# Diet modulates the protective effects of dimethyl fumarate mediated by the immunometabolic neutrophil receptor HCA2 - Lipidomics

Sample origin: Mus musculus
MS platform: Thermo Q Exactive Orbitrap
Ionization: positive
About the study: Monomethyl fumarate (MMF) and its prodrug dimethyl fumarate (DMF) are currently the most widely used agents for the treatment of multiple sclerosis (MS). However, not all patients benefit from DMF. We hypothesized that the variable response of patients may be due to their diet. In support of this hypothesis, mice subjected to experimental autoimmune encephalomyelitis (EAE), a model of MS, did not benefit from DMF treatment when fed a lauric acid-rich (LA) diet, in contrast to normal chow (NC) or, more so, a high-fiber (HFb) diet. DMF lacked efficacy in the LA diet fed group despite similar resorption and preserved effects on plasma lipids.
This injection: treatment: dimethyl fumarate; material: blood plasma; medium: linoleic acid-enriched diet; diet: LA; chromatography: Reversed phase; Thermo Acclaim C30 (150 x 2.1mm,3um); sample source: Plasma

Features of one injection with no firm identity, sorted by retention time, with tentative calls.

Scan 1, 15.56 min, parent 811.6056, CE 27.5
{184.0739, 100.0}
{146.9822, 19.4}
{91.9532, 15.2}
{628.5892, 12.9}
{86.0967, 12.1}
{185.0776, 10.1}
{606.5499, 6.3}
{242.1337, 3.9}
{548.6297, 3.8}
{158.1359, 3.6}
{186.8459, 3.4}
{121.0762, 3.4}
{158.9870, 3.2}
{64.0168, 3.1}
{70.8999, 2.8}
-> Likely the lipid PC 38:4 (C46H84NO8P, [M+H]+). The selected precursor is its M+1 isotope peak.

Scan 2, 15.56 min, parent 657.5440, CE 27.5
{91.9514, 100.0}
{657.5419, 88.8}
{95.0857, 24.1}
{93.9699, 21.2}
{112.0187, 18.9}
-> Reads as inorganic or metal-containing ion.

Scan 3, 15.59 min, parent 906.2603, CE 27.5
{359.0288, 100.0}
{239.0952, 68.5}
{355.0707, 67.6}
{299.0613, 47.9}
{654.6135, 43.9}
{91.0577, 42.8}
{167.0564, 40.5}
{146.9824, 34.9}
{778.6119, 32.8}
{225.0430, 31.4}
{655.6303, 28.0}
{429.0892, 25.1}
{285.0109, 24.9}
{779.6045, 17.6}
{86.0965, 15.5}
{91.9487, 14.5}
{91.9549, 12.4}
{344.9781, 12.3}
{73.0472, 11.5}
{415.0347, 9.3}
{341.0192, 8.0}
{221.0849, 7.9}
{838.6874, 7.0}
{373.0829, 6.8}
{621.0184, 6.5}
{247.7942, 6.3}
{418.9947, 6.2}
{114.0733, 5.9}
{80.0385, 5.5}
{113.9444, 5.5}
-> Reads as siloxane background ion.

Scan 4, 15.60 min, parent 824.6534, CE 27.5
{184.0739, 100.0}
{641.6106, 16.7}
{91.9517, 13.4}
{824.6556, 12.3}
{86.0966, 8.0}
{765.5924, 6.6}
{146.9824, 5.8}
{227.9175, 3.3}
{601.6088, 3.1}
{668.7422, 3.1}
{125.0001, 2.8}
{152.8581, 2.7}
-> C48H91NO7P+; most likely C48H90NO7P as [M+H]+. No structure assigned. Class: Glycerophospholipids.
Annotated peaks: 824.6556: C48H91NO7P+ (precursor); 184.0739: C5H15NO4P+; 86.0966: C5H12N+

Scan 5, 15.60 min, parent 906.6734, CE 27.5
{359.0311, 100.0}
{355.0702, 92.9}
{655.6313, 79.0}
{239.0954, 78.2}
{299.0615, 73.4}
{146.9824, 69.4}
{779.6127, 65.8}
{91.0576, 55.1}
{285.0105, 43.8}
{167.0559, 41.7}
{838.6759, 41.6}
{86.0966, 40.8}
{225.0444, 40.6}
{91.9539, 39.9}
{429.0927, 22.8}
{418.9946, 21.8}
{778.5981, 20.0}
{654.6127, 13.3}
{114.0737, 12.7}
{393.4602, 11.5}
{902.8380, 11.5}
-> Reads as siloxane background ion. The spectrum may be mixed.

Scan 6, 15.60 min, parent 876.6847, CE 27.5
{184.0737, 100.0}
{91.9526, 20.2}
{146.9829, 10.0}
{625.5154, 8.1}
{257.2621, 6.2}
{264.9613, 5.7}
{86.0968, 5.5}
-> C52H95NO7P+; most likely C52H94NO7P as [M+H]+. No structure assigned. Class: Glycerophospholipids.
Annotated peaks: 184.0737: C5H15NO4P+; 86.0968: C5H12N+

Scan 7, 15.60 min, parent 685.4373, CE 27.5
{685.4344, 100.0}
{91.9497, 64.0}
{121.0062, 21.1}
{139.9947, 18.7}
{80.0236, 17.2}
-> Ion formula C42H63NaO4P+; adduct and structure open. Another ion of the same compound would help confirm this.

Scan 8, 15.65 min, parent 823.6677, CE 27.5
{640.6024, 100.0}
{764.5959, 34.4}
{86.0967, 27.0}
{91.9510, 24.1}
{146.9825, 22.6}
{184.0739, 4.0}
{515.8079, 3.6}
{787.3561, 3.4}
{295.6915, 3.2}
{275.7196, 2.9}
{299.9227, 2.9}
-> C46H93N2NaO6P+; most likely C46H93N2O6P as [M+Na]+. No structure assigned. Class: Sphingolipids. This scan alone may not settle the call.
Annotated peaks: 764.5959: C43H84NNaO6P+; 146.9825: C2H5NaO4P+; 86.0967: C5H12N+

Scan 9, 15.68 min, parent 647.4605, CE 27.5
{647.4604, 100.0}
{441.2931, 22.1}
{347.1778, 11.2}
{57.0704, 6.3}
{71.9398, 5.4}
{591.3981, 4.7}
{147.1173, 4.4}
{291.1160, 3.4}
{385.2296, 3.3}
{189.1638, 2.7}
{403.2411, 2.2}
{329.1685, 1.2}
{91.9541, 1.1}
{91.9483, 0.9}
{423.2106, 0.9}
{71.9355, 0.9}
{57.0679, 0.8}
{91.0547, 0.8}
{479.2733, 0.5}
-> [M+H]+ of C42H63O3P; best candidate, uncertain: Irgafos 168, CC(C)(C)c1ccc(OP(Oc2ccc(C(C)(C)C)cc2C(C)(C)C)Oc2ccc(C(C)(C)C)cc2C(C)(C)C)c(C(C)(C)C)c1. Class: Benzene and substituted derivatives.
Annotated peaks: 647.4604: C42H64O3P+ (precursor); 591.3981: C38H56O3P+; 403.2411: C24H36O3P+; 189.1638: C14H21+; 147.1173: C11H15+; 57.0704: C4H9+
Structure candidates for C42H63O3P [M+H]+, most likely first: 0.59 Irgafos 168, CC(C)(C)c1ccc(OP(Oc2ccc(C(C)(C)C)cc2C(C)(C)C)Oc2ccc(C(C)(C)C)cc2C(C)(C)C)c(C(C)(C)C)c1; 0.07 tris(3,5-ditert-butylphenyl) phosphite, CC(C)(C)c1cc(OP(Oc2cc(C(C)(C)C)cc(C(C)(C)C)c2)Oc2cc(C(C)(C)C)cc(C(C)(C)C)c2)cc(C(C)(C)C)c1; 0.34 none of these

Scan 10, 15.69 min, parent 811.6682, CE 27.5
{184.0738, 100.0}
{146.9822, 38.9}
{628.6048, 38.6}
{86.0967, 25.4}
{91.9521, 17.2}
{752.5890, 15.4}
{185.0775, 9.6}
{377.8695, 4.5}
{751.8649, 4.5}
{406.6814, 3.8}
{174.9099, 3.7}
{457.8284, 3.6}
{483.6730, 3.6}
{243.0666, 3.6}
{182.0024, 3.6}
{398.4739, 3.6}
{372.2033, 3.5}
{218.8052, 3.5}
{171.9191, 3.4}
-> Best ion formula, uncertain: C45H93N2NaO6P+. Another ion of the same compound would help confirm this. The spectrum may be mixed.
Annotated peaks: 752.5890: C42H84NNaO6P+; 146.9822: C2H5NaO4P+; 86.0967: C5H12N+

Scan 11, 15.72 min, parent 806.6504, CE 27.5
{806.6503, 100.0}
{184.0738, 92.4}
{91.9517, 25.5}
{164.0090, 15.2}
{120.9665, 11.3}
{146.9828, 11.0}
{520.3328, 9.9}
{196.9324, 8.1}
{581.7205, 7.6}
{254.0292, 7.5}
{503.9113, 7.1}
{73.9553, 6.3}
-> Likely the lipid PC 37:0 (C45H90NO8P, [M+H]+). The selected precursor is its M+2 isotope peak. The spectrum may be mixed.

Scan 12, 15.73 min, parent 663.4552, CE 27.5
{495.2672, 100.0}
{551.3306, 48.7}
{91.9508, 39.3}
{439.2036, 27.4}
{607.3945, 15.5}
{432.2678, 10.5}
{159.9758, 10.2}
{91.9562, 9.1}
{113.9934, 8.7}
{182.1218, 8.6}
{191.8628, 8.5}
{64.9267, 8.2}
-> [M+H]+ of C42H63O4P; probably Tris(2,4-di-tert-butylphenyl)phosphate, CC(C)(C)c1ccc(OP(=O)(Oc2ccc(C(C)(C)C)cc2C(C)(C)C)Oc2ccc(C(C)(C)C)cc2C(C)(C)C)c(C(C)(C)C)c1 or a near isomer.
Annotated peaks: 607.3945: C38H56O4P+; 551.3306: C34H48O4P+; 495.2672: C30H40O4P+; 439.2036: C26H32O4P+
Structure candidates for C42H63O4P [M+H]+, most likely first: 0.37 Tris(2,4-di-tert-butylphenyl)phosphate, CC(C)(C)c1ccc(OP(=O)(Oc2ccc(C(C)(C)C)cc2C(C)(C)C)Oc2ccc(C(C)(C)C)cc2C(C)(C)C)c(C(C)(C)C)c1; 0.04 tris(3,5-ditert-butylphenyl) phosphate, CC(C)(C)c1cc(OP(=O)(Oc2cc(C(C)(C)C)cc(C(C)(C)C)c2)Oc2cc(C(C)(C)C)cc(C(C)(C)C)c2)cc(C(C)(C)C)c1; 0.59 none of these

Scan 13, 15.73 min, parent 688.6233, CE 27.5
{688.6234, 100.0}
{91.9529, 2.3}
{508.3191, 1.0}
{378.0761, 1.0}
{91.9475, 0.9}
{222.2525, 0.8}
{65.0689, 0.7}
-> Ion formula C42H83NNaO4+; adduct and structure open. Another ion of the same compound would help confirm this.

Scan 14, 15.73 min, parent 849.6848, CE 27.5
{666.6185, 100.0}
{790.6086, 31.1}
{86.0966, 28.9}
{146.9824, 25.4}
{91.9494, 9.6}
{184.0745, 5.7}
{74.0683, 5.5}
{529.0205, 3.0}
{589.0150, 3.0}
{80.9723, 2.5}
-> Likely the lipid SM 43:2;O2 (C48H95N2O6P, [M+Na]+). This scan alone may not settle the call.
Annotated peaks: 790.6086: C45H86NNaO6P+; 146.9824: C2H5NaO4P+; 86.0966: C5H12N+

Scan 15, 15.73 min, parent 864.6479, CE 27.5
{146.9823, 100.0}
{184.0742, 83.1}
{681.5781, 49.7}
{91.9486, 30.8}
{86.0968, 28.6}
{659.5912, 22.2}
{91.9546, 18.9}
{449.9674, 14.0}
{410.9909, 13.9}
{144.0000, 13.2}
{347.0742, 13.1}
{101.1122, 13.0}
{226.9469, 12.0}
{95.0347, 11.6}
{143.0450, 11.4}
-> Likely the lipid PC 40:2 (C48H92NO8P, [M+Na]+). Another ion of the same compound would help confirm this.
Annotated peaks: 146.9823: C2H5NaO4P+; 95.0347: C2H7O4+; 86.0968: C5H12N+

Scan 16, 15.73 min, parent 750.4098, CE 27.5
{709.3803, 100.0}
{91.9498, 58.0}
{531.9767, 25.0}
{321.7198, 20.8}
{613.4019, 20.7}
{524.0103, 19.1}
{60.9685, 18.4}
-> Formula candidates: C46H60N3O2S2+, score 0.18.
